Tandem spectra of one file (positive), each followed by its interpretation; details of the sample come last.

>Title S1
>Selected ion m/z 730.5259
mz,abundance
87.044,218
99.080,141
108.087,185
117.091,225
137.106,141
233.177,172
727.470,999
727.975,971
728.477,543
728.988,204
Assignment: By mass alone: 87.044 C4H7O2+. Formula: undetermined. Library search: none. RT = 518 s

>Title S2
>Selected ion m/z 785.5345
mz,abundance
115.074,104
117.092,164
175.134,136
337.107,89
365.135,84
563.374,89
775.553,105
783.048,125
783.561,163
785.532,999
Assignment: Formula: undetermined. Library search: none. RT = 519 s

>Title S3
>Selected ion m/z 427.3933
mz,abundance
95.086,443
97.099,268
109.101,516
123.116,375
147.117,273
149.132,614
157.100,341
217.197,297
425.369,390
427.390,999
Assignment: Candidate ion formulas, none certain: C30H51O+ (score 0.70, explains 48%). Assuming C30H51O+: fragments: 149.132 C11H17+, 147.117 C11H15+, 123.116 C9H15+, 109.101 C8H13+, 95.086 C7H11+. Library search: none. RT = 519 s

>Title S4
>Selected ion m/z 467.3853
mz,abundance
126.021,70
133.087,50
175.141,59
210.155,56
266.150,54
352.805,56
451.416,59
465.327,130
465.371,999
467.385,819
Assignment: Best ion formula, uncertain: C30H52NaO2+. A better scan would help confirm this. RT = 520 s

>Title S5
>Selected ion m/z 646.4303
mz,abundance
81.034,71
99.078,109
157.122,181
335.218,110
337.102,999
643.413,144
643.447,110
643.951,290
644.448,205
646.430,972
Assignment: By mass alone: 157.122 C9H17O2+, 81.034 C5H5O+. Formula: undetermined. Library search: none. RT = 520 s

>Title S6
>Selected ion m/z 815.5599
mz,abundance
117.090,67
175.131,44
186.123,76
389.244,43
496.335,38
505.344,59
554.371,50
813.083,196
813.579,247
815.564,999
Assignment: Formula: undetermined. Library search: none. RT = 521 s

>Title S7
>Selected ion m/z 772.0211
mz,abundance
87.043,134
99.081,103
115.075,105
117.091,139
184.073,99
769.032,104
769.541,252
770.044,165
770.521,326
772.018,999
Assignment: By mass alone: 99.081 C6H11O+, 87.043 C4H7O2+. Formula: undetermined. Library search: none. RT = 521 s

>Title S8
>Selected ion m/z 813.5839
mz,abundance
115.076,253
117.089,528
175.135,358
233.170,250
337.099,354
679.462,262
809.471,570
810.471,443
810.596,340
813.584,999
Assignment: By mass alone: 115.076 C6H11O2+. Formula: undetermined. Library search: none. RT = 522 s

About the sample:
Organism or sample type: Homo sapiens
Instrument: maXis
Study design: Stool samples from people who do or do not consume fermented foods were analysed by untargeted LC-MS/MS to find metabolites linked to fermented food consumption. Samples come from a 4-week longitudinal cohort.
Material: feces
Data set: Danone fermentation study
MassIVE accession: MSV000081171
